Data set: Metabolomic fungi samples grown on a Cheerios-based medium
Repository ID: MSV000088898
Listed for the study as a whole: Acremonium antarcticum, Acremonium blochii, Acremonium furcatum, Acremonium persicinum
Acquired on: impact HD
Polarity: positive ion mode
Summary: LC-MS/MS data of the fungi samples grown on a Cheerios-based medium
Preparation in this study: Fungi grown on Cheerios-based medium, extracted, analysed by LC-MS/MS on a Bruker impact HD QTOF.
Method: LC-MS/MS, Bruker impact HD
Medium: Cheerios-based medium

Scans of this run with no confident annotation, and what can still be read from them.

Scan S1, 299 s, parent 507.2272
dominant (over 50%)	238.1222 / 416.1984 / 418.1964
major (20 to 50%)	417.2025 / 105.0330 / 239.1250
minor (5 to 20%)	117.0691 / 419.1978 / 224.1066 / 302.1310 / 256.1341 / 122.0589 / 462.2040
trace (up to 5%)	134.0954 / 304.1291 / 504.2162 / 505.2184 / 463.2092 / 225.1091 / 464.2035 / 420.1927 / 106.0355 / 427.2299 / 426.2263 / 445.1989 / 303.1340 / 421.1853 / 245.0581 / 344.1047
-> [M+H]+ of C32H30N2O4; best candidate, uncertain: Asperphenamate, O=C(NC(COC(=O)C(Cc1ccccc1)NC(=O)c1ccccc1)Cc1ccccc1)c1ccccc1.
Annotated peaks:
105.0330 C7H5O+
117.0691 C9H9+
122.0589 C7H8NO+
134.0954 C9H12N+
224.1066 C15H14NO+
238.1222 C16H16NO+
416.1984 C30H26NO+ loss of C2H5NO3
462.2040 C31H28NO3+ loss of CH3NO
Ranked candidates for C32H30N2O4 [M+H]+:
Asperphenamate, O=C(NC(COC(=O)C(Cc1ccccc1)NC(=O)c1ccccc1)Cc1ccccc1)c1ccccc1 61%
Aurantiamide benzoate, O=C(NC(Cc1ccccc1)C(=O)NC(COC(=O)c1ccccc1)Cc1ccccc1)c1ccccc1 8%
something else 31%

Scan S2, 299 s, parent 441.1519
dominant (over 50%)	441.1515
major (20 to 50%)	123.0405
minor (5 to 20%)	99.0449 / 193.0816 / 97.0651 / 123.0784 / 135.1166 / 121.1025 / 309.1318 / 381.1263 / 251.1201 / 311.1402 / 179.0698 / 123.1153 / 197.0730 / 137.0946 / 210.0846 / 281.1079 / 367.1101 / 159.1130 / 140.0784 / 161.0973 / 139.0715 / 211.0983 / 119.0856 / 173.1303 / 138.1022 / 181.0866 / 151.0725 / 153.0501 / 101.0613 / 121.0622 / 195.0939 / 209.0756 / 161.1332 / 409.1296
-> Best ion formula, uncertain: C22H26NaO8+. Another ion of the same compound would help confirm this.

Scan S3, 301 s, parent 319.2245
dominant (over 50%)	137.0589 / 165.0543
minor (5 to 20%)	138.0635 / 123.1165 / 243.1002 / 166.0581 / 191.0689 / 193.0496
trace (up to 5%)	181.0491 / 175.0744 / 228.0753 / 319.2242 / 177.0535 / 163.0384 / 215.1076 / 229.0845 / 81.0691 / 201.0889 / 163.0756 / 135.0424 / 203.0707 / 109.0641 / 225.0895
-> Best ion formula, uncertain: C20H31O3+.
Annotated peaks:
123.1165 C9H15+
165.0543 C9H9O3+
191.0689 C11H11O3+
319.2242 C20H31O3+ (precursor)

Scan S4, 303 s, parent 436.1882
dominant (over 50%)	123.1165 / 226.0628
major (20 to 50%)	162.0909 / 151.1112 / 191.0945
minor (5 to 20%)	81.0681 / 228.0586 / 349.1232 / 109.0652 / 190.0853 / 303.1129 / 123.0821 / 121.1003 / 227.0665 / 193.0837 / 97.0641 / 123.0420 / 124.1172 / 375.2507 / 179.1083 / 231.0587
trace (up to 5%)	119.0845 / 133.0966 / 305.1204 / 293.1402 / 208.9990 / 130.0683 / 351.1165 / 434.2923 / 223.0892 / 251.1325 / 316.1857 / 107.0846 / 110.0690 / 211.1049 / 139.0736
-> By mass alone: 151.1112 C10H15O+, 123.1165 C9H15+, 121.1003 C9H13+, 109.0652 C7H9O+. No formula scored well. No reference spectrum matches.

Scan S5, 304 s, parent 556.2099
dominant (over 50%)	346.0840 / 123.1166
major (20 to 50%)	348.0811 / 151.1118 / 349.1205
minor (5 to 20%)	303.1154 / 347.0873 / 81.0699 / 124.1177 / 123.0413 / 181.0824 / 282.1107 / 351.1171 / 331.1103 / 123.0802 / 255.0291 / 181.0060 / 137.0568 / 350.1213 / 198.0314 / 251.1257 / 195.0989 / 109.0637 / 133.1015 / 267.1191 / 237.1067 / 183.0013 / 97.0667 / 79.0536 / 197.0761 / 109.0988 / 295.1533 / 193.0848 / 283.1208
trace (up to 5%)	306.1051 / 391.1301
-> By mass alone: 151.1118 C10H15O+, 123.1166 C9H15+, 123.0802 C8H11O+, 81.0699 C6H9+, 79.0536 C6H7+. No formula scored well. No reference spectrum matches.

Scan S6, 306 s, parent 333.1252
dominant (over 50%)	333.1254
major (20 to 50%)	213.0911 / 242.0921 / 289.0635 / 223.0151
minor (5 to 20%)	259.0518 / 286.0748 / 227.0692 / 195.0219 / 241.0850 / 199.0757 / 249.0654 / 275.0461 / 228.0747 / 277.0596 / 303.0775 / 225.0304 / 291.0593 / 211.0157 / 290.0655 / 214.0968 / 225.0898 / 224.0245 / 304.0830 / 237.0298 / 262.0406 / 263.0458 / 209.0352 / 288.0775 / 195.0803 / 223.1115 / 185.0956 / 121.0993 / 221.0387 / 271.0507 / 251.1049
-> Best ion formula, uncertain: C19H22ClO3+.
Annotated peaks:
185.0956 C13H13O+
195.0803 C14H11O+
199.0757 C13H11O2+
209.0352 C11H10ClO2+
211.0157 C10H8ClO3+
213.0911 C14H13O2+
223.0151 C11H8ClO3+
223.1115 C16H15O+
225.0304 C11H10ClO3+
225.0898 C15H13O2+
227.0692 C14H11O3+
237.0298 C12H10ClO3+ loss of C7H12
241.0850 C15H13O3+ loss of C4H9Cl
242.0921 C15H14O3+•
259.0518 C15H12ClO2+ loss of C4H10O
263.0458 C14H12ClO3+ loss of C5H10
271.0507 C16H12ClO2+ loss of C3H10O
275.0461 C15H12ClO3+ loss of C4H10
286.0748 C17H15ClO2+•
303.0775 C17H16ClO3+ loss of C2H6
333.1254 C19H22ClO3+ (precursor)

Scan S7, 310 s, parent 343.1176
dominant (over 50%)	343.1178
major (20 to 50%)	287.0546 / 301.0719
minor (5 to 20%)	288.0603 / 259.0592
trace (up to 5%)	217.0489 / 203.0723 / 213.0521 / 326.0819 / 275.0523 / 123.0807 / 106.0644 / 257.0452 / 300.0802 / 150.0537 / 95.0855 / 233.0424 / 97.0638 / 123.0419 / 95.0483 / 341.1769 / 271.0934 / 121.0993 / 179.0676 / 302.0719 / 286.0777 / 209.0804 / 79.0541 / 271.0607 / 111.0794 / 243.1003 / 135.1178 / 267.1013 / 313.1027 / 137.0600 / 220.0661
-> Likely formula C19H18O6 ([M+H]+, ion C19H19O6+). This scan alone may not settle the call.
Annotated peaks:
79.0541 C6H7+
95.0483 C6H7O+
95.0855 C7H11+
97.0638 C6H9O+
123.0807 C8H11O+
209.0804 C11H13O4+
217.0489 C12H9O4+
259.0592 C14H11O5+ loss of C5H8O
287.0546 C15H11O6+ loss of C4H8
343.1178 C19H19O6+ (precursor)
Ranked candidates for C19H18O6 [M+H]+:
1,4,6-Trihydroxy-5-methoxy-7-prenylxanthone, COc1c(O)c(CC=C(C)C)cc2c(=O)c3c(O)ccc(O)c3oc12 16%
COc1cc(O)c2c(=O)c3c(CC=C(C)C)cc(O)c(O)c3oc2c1 4%
Afzeliixanthone A, COc1c(CC=C(C)C)cc(O)c2oc3cc(O)cc(O)c3c(=O)c12 3%
Umbilicaxanthone A, COc1cc(CC=C(C)C)c(O)c2c(=O)c3cc(O)cc(O)c3oc12 3%
something else 74%

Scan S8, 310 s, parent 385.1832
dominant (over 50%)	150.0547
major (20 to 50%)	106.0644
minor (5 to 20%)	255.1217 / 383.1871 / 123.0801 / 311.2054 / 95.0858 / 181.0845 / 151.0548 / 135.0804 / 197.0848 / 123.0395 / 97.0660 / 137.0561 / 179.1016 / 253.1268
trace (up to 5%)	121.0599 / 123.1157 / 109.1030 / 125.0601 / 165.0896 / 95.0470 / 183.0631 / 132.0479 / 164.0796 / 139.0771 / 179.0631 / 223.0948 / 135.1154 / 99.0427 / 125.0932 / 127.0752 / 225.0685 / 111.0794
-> By mass alone: 135.0804 C9H11O+, 123.0801 C8H11O+, 106.0644 C7H8N+, 95.0858 C7H11+. No formula scored well. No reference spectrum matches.

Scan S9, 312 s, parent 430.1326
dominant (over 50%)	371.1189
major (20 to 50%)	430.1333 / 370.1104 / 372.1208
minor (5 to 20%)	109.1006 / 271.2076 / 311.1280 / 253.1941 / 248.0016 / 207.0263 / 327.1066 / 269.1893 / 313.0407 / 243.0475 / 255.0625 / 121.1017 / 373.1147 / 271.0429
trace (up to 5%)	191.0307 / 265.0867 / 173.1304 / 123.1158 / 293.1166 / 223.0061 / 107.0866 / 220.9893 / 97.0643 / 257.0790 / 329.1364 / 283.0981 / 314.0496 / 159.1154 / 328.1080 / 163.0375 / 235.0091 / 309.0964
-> Losses from the precursor: C2H4O2 to 370.1104. By mass alone: 109.1006 C8H13+. No formula scored well. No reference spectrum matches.

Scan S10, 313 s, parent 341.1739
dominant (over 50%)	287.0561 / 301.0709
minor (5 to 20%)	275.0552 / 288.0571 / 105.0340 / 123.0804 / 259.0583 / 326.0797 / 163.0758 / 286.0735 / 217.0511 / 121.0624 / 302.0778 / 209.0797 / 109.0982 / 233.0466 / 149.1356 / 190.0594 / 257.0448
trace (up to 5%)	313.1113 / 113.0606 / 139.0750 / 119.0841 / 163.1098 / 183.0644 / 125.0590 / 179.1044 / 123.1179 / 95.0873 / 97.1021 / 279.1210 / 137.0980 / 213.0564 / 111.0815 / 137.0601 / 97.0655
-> Best ion formula, uncertain: C21H25O4+. This scan alone may not settle the call. Much of the strong signal is not assigned to this ion.

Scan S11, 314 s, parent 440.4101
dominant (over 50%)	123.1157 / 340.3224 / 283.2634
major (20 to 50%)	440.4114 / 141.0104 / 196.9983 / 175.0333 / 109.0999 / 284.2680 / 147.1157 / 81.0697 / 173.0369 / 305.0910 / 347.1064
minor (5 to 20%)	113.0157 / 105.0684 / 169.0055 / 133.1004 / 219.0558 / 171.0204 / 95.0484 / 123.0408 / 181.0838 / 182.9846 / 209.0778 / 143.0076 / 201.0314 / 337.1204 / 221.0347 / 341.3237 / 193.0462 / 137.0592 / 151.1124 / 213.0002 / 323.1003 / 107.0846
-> Best ion formula, uncertain: C27H54NO3+.

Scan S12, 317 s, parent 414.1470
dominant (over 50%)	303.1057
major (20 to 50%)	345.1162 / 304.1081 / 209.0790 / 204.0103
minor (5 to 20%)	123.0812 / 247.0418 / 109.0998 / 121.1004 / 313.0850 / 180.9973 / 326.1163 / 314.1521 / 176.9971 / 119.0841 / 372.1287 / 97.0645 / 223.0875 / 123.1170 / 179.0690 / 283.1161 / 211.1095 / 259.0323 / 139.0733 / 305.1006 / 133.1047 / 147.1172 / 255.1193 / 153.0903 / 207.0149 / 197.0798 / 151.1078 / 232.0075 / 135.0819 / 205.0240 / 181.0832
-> By mass alone: 151.1078 C5H15N2O3+, 123.1170 C9H15+, 121.1004 C9H13+, 97.0645 C6H9O+. No formula scored well. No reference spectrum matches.

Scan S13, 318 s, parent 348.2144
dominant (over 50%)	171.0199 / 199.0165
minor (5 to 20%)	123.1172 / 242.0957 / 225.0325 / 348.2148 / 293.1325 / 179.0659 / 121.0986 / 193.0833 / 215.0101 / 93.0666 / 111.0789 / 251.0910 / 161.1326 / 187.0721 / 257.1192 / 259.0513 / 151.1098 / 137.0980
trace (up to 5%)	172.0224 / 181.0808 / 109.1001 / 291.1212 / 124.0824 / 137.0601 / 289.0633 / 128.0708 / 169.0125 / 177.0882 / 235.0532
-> Composition C18H31NNaO4+; not identified further. Another ion of the same compound would help confirm this.

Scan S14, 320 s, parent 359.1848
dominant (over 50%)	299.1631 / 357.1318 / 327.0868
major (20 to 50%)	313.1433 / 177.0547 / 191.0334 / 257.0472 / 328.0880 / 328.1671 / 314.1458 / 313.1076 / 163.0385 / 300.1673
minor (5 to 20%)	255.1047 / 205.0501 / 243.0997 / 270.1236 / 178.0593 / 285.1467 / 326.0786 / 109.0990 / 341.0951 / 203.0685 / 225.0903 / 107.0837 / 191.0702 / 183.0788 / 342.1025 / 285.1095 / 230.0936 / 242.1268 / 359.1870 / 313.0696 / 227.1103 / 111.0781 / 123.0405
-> Composition C21H27O5+; not identified further.

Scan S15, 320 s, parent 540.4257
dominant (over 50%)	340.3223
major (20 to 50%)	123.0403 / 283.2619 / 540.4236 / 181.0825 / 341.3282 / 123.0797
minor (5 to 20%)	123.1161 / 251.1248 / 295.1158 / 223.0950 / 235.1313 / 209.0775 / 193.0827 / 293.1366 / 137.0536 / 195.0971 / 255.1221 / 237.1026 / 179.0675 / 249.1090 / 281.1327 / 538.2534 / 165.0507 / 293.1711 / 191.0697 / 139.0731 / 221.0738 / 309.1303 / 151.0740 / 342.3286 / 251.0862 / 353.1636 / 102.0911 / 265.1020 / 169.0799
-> Best ion formula, uncertain: C31H58NO6+.
